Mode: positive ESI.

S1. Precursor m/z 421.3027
Peak: 69.070, Intensity: 3 C5H9+
Peak: 81.070, Intensity: 3 C6H9+
Peak: 83.086, Intensity: 3 C6H11+
Peak: 95.086, Intensity: 4 C7H11+
Peak: 105.070, Intensity: 3 C8H9+
Peak: 107.086, Intensity: 3 C8H11+
Peak: 109.101, Intensity: 3 C8H13+
Peak: 109.852, Intensity: 3
Peak: 124.039, Intensity: 4 C6H6NO2+
Peak: 133.101, Intensity: 3 C10H13+
Peak: 159.117, Intensity: 4 C12H15+
Peak: 173.132, Intensity: 4 C13H17+
Peak: 175.148, Intensity: 5 C13H19+
Peak: 302.250, Intensity: 3
Peak: 315.168, Intensity: 25
Peak: 316.171, Intensity: 3
Peak: 355.260, Intensity: 5
Peak: 421.302, Intensity: 100 C22H42N2NaO4+ (precursor)
ID: C22H42N2NaO4+; most likely C22H42N2O4 as [M+Na]+. No structure assigned. Another ion of the same compound would help confirm this. Retention 274 s.

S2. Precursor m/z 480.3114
Peak: 75.027, Intensity: 100 C3H7S+
Peak: 92.053, Intensity: 23 C3H10NS+
Peak: 106.050, Intensity: 11 C3H8NO3+
Peak: 145.101, Intensity: 6 C11H13+
Peak: 227.119, Intensity: 5
Peak: 255.209, Intensity: 5
Peak: 265.191, Intensity: 5
Peak: 317.227, Intensity: 7 C24H29+
Peak: 335.236, Intensity: 16 C24H31O+
Peak: 339.265, Intensity: 8
Peak: 353.246, Intensity: 8
Peak: 426.282, Intensity: 7 C27H40NOS+
Peak: 444.296, Intensity: 11
Peak: 462.305, Intensity: 15 C27H44NO3S+
Peak: 480.315, Intensity: 19 C27H46NO4S+ (precursor)
ID: [M+H]+ of C27H45NO4S; a weak lead is CSCCNC(=O)CCC(C)C1CCC2C3C(=O)CC4CC(O)CCC4(C)C3CC(O)C12C or something close to it. Likely class: Steroids and steroid derivatives. Retention 274 s.
Possible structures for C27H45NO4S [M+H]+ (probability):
0.32 CSCCNC(=O)CCC(C)C1CCC2C3C(=O)CC4CC(O)CCC4(C)C3CC(O)C12C
0.68 none of these

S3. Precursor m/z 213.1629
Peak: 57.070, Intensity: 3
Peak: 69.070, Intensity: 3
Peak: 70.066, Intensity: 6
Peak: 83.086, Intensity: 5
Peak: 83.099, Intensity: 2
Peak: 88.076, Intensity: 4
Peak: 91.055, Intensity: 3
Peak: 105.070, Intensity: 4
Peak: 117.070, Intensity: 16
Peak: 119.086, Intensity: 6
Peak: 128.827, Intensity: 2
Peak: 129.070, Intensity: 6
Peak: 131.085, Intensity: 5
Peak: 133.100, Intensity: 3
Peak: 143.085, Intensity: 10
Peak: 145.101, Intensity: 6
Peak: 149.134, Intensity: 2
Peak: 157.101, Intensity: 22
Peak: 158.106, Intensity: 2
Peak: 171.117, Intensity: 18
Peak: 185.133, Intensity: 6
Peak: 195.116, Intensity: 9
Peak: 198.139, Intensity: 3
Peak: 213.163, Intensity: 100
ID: Mass differences fit C2H4 to 185.133, C3H6 to 171.117, C4H8 to 157.101, C5H8 to 145.101. Small ions: 171.117 C13H15+, 157.101 C12H13+, 145.101 C11H13+, 143.085 C11H11+, 131.085 C10H11+, 129.070 C10H9+, 119.086 C9H11+, 117.070 C9H9+, 105.070 C8H9+, 91.055 C7H7+, 83.086 C6H11+, 69.070 C5H9+, 57.070 C4H9+. Retention 275 s.

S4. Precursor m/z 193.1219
Peak: 58.066, Intensity: 11
Peak: 91.055, Intensity: 6 C7H7+
Peak: 93.070, Intensity: 4 C7H9+
Peak: 99.044, Intensity: 5 C5H7O2+
Peak: 105.070, Intensity: 24 C8H9+
Peak: 119.086, Intensity: 100 C9H11+
Peak: 133.065, Intensity: 8 C9H9O+
Peak: 133.101, Intensity: 37 C10H13+
Peak: 135.044, Intensity: 32 C8H7O2+
Peak: 137.096, Intensity: 4
Peak: 147.117, Intensity: 83 C11H15+
Peak: 148.120, Intensity: 4
Peak: 152.107, Intensity: 25
Peak: 161.059, Intensity: 4
Peak: 175.111, Intensity: 11 C12H15O+
Peak: 175.148, Intensity: 4
Peak: 180.102, Intensity: 16
Peak: 193.122, Intensity: 25 C12H17O2+ (precursor)
ID: C12H17O2+; most likely C12H16O2 as [M+H]+. No structure assigned. Retention 275 s.

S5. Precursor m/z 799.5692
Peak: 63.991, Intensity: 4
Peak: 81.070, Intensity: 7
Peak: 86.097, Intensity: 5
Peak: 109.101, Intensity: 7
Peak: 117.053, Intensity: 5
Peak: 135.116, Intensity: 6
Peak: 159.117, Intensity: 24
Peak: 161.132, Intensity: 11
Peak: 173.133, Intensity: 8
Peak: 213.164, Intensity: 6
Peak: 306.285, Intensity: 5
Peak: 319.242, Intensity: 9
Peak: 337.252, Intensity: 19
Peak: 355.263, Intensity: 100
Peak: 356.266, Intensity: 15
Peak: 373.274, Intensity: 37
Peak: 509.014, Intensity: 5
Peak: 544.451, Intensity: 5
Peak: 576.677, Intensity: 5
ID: Small ions: 173.133 C13H17+, 161.132 C12H17+, 159.117 C12H15+, 109.101 C8H13+, 81.070 C6H9+. Retention 276 s.

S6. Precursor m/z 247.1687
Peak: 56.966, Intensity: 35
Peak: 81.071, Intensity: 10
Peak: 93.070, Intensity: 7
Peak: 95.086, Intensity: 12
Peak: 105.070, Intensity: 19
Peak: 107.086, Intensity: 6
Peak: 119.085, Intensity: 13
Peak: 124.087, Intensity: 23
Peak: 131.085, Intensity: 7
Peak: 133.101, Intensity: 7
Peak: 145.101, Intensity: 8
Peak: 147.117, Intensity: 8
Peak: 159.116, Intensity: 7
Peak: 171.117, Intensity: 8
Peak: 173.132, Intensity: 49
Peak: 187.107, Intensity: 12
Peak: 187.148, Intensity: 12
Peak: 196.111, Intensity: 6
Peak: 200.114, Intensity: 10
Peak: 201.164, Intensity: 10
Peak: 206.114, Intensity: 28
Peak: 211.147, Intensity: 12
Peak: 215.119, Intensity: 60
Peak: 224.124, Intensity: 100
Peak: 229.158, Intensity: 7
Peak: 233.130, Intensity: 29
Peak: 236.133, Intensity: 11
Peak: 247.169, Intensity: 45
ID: The ion is C16H23O2+. Much of the strong signal is not assigned to this ion. Retention 277 s.

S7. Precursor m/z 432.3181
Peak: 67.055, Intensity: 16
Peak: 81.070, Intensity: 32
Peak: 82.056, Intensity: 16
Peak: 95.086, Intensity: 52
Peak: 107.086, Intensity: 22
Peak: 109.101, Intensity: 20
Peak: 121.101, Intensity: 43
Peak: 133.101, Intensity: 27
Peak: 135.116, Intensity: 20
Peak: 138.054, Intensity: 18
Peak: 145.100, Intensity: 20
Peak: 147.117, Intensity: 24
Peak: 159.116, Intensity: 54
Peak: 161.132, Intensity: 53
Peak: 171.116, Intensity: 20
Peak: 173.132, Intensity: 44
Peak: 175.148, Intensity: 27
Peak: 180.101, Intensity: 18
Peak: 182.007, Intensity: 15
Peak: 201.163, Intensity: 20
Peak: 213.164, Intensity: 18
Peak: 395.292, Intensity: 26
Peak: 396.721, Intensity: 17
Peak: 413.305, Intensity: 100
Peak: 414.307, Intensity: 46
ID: Ion formula probably C27H43O4+. The selected precursor is its M+1 isotope peak. Retention 279 s.

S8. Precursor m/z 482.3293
Peak: 67.888, Intensity: 4
Peak: 70.943, Intensity: 5
Peak: 70.976, Intensity: 4
Peak: 75.027, Intensity: 100 C3H7S+
Peak: 92.053, Intensity: 20 C3H10NS+
Peak: 107.085, Intensity: 5 C8H11+
Peak: 125.095, Intensity: 6
Peak: 147.117, Intensity: 7 C11H15+
Peak: 153.016, Intensity: 5
Peak: 174.094, Intensity: 15 C8H16NOS+
Peak: 215.179, Intensity: 5
Peak: 337.253, Intensity: 6 C24H33O+
Peak: 434.329, Intensity: 6
Peak: 482.327, Intensity: 6 C27H48NO4S+ (precursor)
ID: [M+H]+ of C27H47NO4S; a weak lead is CSCCNC(=O)CCC(C)C1CCC2C3C(O)C(O)C4CC(O)CCC4(C)C3CCC12C or something close to it. Likely class: Steroids and steroid derivatives. Retention 280 s.
Possible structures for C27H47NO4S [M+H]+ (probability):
0.41 CSCCNC(=O)CCC(C)C1CCC2C3C(O)C(O)C4CC(O)CCC4(C)C3CCC12C
0.23 CSCCNC(=O)CCC(C)C1CCC2C3C(O)CC4CC(O)CCC4(C)C3CC(O)C12C
0.36 none of these

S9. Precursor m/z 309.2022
Peak: 81.070, Intensity: 2 C6H9+
Peak: 93.070, Intensity: 1 C7H9+
Peak: 95.086, Intensity: 1 C7H11+
Peak: 105.070, Intensity: 1 C8H9+
Peak: 107.086, Intensity: 1 C8H11+
Peak: 109.101, Intensity: 1 C8H13+
Peak: 119.085, Intensity: 1 C9H11+
Peak: 121.101, Intensity: 1 C9H13+
Peak: 133.101, Intensity: 1 C10H13+
Peak: 135.117, Intensity: 1 C10H15+
Peak: 145.101, Intensity: 2 C11H13+
Peak: 147.116, Intensity: 2 C11H15+
Peak: 149.132, Intensity: 1 C11H17+
Peak: 159.117, Intensity: 2 C12H15+
Peak: 161.132, Intensity: 2 C12H17+
Peak: 171.116, Intensity: 1 C13H15+
Peak: 173.132, Intensity: 1 C13H17+
Peak: 185.132, Intensity: 1 C14H17+
Peak: 187.148, Intensity: 1 C14H19+
Peak: 199.148, Intensity: 2 C15H19+
Peak: 201.163, Intensity: 1 C15H21+
Peak: 213.163, Intensity: 2 C16H21+
Peak: 253.194, Intensity: 1
Peak: 267.209, Intensity: 1
Peak: 291.209, Intensity: 1
Peak: 309.203, Intensity: 100 C16H30NaO4+ (precursor)
ID: Ion formula probably C16H30NaO4+. Retention 281 s.

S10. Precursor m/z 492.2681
Peak: 56.050, Intensity: 3
Peak: 58.066, Intensity: 21 C3H8N+
Peak: 86.097, Intensity: 32 C5H12N+
Peak: 87.100, Intensity: 3
Peak: 91.055, Intensity: 8 C7H7+
Peak: 112.112, Intensity: 4
Peak: 116.071, Intensity: 5 C5H10NO2+
Peak: 130.065, Intensity: 4
Peak: 132.102, Intensity: 8 C6H14NO2+
Peak: 158.096, Intensity: 3
Peak: 158.117, Intensity: 9 C8H16NO2+
Peak: 169.133, Intensity: 12 C9H17N2O+
Peak: 172.097, Intensity: 3
Peak: 174.091, Intensity: 22 C11H12NO+
Peak: 202.085, Intensity: 3
Peak: 215.138, Intensity: 5
Peak: 234.149, Intensity: 4 C14H20NO2+
Peak: 235.151, Intensity: 4
Peak: 243.149, Intensity: 15 C15H19N2O+
Peak: 259.180, Intensity: 6 C16H23N2O+
Peak: 287.175, Intensity: 19 C17H23N2O2+
Peak: 289.154, Intensity: 14 C16H21N2O3+
Peak: 315.170, Intensity: 4 C18H23N2O3+
Peak: 317.149, Intensity: 3
Peak: 333.180, Intensity: 100 C18H25N2O4+
Peak: 334.184, Intensity: 9
Peak: 465.252, Intensity: 6
Peak: 492.268, Intensity: 4 C25H38N3O7+ (precursor)
ID: Ion formula probably C25H38N3O7+. Retention 281 s.

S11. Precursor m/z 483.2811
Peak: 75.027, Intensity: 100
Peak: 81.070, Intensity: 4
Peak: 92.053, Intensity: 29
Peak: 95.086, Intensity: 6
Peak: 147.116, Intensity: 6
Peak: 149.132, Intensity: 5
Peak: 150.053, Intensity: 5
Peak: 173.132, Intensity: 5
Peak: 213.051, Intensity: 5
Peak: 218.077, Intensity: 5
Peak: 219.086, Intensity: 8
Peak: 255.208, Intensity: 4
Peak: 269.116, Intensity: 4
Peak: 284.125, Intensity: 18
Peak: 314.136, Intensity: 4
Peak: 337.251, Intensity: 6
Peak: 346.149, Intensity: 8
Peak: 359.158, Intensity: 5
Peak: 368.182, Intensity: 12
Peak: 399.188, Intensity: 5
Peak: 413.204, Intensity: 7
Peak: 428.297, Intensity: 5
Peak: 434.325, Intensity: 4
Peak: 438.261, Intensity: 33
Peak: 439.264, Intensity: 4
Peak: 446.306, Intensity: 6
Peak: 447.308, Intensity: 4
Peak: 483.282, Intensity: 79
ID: Ion formula probably C26H40N2NaO5+. Another ion of the same compound would help confirm this. Retention 283 s.

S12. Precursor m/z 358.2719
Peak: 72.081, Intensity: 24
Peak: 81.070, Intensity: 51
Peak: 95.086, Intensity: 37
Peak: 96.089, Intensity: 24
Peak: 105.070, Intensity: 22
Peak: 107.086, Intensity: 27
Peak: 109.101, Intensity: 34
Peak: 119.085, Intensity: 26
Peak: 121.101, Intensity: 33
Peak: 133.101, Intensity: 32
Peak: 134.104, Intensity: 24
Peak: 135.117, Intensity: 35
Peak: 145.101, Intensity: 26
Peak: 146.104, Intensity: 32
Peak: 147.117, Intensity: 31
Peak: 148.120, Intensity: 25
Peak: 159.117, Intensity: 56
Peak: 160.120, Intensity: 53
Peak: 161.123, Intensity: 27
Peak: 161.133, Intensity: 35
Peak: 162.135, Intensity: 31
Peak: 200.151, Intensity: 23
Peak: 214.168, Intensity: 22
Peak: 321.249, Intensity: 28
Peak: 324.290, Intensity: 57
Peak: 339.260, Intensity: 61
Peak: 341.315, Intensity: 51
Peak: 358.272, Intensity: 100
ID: Small ions: 161.133 C12H17+, 159.117 C12H15+, 147.117 C11H15+, 145.101 C11H13+, 135.117 C10H15+, 133.101 C10H13+, 121.101 C9H13+, 119.085 C9H11+, 109.101 C8H13+, 107.086 C8H11+, 105.070 C8H9+, 95.086 C7H11+, 81.070 C6H9+, 72.081 C4H10N+. Retention 283 s.

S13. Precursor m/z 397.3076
Peak: 50.080, Intensity: 5
Peak: 62.983, Intensity: 5
Peak: 69.071, Intensity: 9 C5H9+
Peak: 70.066, Intensity: 41 C4H8N+
Peak: 81.071, Intensity: 6 C6H9+
Peak: 87.092, Intensity: 16 C4H11N2+
Peak: 88.076, Intensity: 6 C4H10NO+
Peak: 93.071, Intensity: 6 C7H9+
Peak: 95.086, Intensity: 12 C7H11+
Peak: 107.086, Intensity: 11 C8H11+
Peak: 109.101, Intensity: 13 C8H13+
Peak: 119.086, Intensity: 7 C9H11+
Peak: 149.133, Intensity: 6 C11H17+
Peak: 159.117, Intensity: 6 C12H15+
Peak: 332.257, Intensity: 8
Peak: 361.284, Intensity: 16 C22H37N2O2+
Peak: 379.294, Intensity: 29
Peak: 397.306, Intensity: 100 C22H41N2O4+ (precursor)
ID: Ion formula probably C22H41N2O4+. Retention 286 s.

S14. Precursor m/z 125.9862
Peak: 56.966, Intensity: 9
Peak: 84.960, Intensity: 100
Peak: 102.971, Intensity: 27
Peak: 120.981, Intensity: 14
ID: Reads as calcium adduct ion (CaC3H4NO2+). Retention 288 s.

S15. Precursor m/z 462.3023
Peak: 75.027, Intensity: 100 C3H7S+
Peak: 85.065, Intensity: 4
Peak: 92.053, Intensity: 23 C3H10NS+
Peak: 95.086, Intensity: 5 C7H11+
Peak: 98.060, Intensity: 5 C5H8NO+
Peak: 107.086, Intensity: 6 C8H11+
Peak: 145.100, Intensity: 4 C11H13+
Peak: 174.094, Intensity: 6 C8H16NOS+
Peak: 183.118, Intensity: 5 C14H15+
Peak: 199.149, Intensity: 5 C15H19+
Peak: 209.132, Intensity: 12 C16H17+
Peak: 227.142, Intensity: 14 C16H19O+
Peak: 235.147, Intensity: 8 C18H19+
Peak: 249.163, Intensity: 4
Peak: 253.158, Intensity: 6 C18H21O+
Peak: 255.209, Intensity: 6
Peak: 293.225, Intensity: 5
Peak: 317.225, Intensity: 19
Peak: 335.237, Intensity: 40 C24H31O+
Peak: 336.239, Intensity: 4
Peak: 353.246, Intensity: 7
Peak: 378.278, Intensity: 4
Peak: 414.298, Intensity: 4
Peak: 420.954, Intensity: 4
Peak: 426.280, Intensity: 18
Peak: 444.291, Intensity: 21
Peak: 445.299, Intensity: 5
Peak: 462.303, Intensity: 30 C27H44NO3S+ (precursor)
ID: Tentatively CSCCNC(=O)CCC(C)C1CCC2C3C(=O)CC4CC(O)CCC4(C)C3CC(O)C12C (C27H45NO4S, [M+H-H2O]+). Retention 289 s.
Possible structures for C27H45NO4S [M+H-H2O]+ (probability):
0.56 CSCCNC(=O)CCC(C)C1CCC2C3C(=O)CC4CC(O)CCC4(C)C3CC(O)C12C
0.44 none of these

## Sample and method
Source: Rattus norvegicus
MS platform: Q Exactive
Run details: strain: Sprague Dawley; method: C18 reverse phase, positive mode, Q Exactive; treatment: control diet; latitude and longitude as deposited: 42.06 N, 87.67 W; time: time point 1; extract: methanol-water methanol-water (1:1); material: feces
Data set: ONR Primary - Stool and Plasma
MassIVE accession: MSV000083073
